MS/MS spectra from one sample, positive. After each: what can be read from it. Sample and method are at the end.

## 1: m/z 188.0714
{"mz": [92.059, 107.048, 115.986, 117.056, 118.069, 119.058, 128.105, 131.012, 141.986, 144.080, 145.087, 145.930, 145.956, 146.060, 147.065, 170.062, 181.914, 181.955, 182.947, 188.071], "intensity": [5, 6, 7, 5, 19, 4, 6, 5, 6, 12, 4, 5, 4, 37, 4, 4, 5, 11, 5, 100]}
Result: The ion is C11H10NO2+. tR 105 s.

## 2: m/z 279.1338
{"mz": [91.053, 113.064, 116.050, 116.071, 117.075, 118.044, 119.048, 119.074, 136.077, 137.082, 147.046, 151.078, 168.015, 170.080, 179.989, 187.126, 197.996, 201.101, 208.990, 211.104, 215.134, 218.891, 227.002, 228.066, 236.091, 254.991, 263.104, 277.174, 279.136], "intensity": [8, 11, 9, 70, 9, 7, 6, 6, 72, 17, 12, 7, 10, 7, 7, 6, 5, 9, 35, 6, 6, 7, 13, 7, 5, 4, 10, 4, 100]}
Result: Likely tyrosyl-proline, NC(Cc1ccc(O)cc1)C(=O)N1CCCC1C(=O)O or a close isomer (C14H18N2O4, [M+H]+). tR 106 s.
Assigned peaks: 116.050 C8H6N+ loss of C6H13NO4 | 116.071 C5H10NO2+ loss of C9H9NO2 | 136.077 C8H10NO+ loss of C6H9NO3 | 147.046 C9H7O2+ loss of C5H12N2O2 | 236.091 C12H14NO4+ loss of C2H5N | 263.104 C13H15N2O4+ loss of CH4 | 279.136 C14H19N2O4+ precursor
Structure candidates for C14H18N2O4 [M+H]+, most likely first: tyrosyl-proline, NC(Cc1ccc(O)cc1)C(=O)N1CCCC1C(=O)O: 0.43 | not listed: 0.57

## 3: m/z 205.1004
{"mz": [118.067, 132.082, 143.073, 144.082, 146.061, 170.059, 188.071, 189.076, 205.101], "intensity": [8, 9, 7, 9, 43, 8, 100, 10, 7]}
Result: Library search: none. No confident formula. By mass alone: 118.067 C8H8N+. tR 107 s.

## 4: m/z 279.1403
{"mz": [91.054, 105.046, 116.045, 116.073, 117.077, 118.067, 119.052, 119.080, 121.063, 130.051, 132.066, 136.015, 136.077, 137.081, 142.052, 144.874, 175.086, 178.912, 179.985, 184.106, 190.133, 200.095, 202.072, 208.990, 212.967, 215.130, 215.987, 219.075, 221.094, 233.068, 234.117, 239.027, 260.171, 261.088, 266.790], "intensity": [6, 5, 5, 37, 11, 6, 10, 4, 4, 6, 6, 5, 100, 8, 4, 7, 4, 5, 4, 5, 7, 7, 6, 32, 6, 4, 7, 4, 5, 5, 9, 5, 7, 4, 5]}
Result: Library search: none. No confident formula. By mass alone: 91.054 C7H7+. tR 107 s.

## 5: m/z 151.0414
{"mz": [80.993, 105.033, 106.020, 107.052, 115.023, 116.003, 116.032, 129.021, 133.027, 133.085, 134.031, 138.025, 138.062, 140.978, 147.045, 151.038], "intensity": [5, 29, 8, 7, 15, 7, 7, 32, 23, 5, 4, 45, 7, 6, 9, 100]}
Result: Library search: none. No confident formula. Precursor loses CO2 to 107.052, CH3NO to 106.020. tR 108 s.

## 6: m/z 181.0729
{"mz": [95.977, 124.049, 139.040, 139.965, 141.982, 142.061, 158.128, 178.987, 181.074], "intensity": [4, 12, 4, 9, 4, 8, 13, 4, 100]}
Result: Best ion formula, uncertain: C7H9N4O2+. This scan alone may not settle the call. tR 116 s.

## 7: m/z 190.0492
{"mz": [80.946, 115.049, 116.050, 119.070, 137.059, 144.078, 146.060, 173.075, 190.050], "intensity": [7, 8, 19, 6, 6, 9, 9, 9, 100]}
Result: C10H8NO3+; most likely C10H7NO3 as [M+H]+. No structure assigned. tR 117 s.

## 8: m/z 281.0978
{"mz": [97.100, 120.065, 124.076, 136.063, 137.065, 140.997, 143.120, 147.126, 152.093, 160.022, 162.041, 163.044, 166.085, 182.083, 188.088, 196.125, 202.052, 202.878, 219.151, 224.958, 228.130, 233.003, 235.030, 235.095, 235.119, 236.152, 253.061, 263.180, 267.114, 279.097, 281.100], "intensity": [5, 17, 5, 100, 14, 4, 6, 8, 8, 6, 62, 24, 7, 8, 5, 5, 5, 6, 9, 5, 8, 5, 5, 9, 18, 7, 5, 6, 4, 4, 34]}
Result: Best ion formula, uncertain: C10H13N6O4+. tR 121 s.
Assigned peaks: 120.065 C4H10NO3+ loss of C6H3N5O | 124.076 C7H10NO+ loss of C3H3N5O3 | 136.063 C5H6N5+ loss of C5H7NO4 | 152.093 C6H10N5+ loss of C4H3NO4 | 162.041 C6H4N5O+ loss of C4H9NO3 | 235.095 C9H11N6O2+ loss of CH2O2 | 281.100 C10H13N6O4+ precursor

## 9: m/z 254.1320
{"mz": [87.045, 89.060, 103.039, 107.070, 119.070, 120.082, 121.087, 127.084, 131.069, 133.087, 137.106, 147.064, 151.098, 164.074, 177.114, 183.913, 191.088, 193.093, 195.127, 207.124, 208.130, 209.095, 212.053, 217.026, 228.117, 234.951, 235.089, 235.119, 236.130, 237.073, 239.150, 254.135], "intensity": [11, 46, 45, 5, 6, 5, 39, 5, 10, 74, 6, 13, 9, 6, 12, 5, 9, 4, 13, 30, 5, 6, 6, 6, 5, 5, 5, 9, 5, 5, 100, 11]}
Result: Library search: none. No confident formula. tR 122 s.

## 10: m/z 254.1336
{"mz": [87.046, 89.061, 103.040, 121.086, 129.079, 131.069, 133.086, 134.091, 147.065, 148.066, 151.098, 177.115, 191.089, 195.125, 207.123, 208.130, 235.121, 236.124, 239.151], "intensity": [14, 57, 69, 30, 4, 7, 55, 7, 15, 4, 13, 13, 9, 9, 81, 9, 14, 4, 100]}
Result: Probably not a sample metabolite as such: magnesium adduct ion, MgC8H21N3O3Na+. tR 122 s.

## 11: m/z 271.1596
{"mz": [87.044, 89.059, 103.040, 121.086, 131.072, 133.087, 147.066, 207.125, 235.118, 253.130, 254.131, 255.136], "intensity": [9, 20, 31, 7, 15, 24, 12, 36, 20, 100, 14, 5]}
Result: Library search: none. No confident formula. tR 123 s.

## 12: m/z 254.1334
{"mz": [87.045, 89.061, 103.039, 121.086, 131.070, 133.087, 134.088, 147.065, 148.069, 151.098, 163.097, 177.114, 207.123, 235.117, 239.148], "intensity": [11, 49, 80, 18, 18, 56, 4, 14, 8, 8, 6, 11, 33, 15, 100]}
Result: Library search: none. No confident formula. By mass alone: 121.086 C5H13O3+, 103.039 C4H7O3+. tR 123 s.

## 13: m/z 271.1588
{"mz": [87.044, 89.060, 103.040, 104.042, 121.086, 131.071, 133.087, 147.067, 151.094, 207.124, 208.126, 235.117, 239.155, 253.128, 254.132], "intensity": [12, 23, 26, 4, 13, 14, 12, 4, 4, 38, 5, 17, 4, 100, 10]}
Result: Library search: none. No confident formula. By mass alone: 121.086 C5H13O3+. tR 124 s.

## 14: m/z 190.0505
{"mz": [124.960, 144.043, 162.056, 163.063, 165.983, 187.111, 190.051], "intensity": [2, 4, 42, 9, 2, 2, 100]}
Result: [M+H]+ of C10H7NO3, probably Kynurenic acid, O=C(O)c1cc(=O)c2ccccc2[nH]1. Class: Quinolines and derivatives. This scan alone may not settle the call. tR 125 s.
Assigned peaks: 162.056 C9H8NO2+ loss of CO | 190.051 C10H8NO3+ precursor
Structure candidates for C10H7NO3 [M+H]+, most likely first: Kynurenic acid, O=C(O)c1cc(=O)c2ccccc2[nH]1: 0.74 | 8-hydroxy-2-quinolinecarboxylic acid, O=C(O)c1ccc2cccc(O)c2n1: 0.05 | not listed: 0.21

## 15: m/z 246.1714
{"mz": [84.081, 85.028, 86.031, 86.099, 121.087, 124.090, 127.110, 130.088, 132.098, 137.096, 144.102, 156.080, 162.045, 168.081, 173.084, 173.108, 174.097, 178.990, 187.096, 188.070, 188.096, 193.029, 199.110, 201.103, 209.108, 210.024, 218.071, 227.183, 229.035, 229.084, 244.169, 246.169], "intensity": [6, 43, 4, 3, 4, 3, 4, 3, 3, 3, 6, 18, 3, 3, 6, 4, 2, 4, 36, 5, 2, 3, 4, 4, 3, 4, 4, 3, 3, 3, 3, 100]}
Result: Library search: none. No confident formula. By mass alone: 173.108 C11H13N2+, 130.088 C6H12NO2+, 121.087 C5H13O3+, 85.028 C4H5O2+, 84.081 C5H10N+. tR 130 s.

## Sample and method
Sample origin: Homo sapiens
MS platform: maXis
Study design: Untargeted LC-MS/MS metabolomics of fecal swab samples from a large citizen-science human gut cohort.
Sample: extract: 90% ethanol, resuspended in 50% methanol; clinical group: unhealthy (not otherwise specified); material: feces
Study: AmericanGut3K dataset
MassIVE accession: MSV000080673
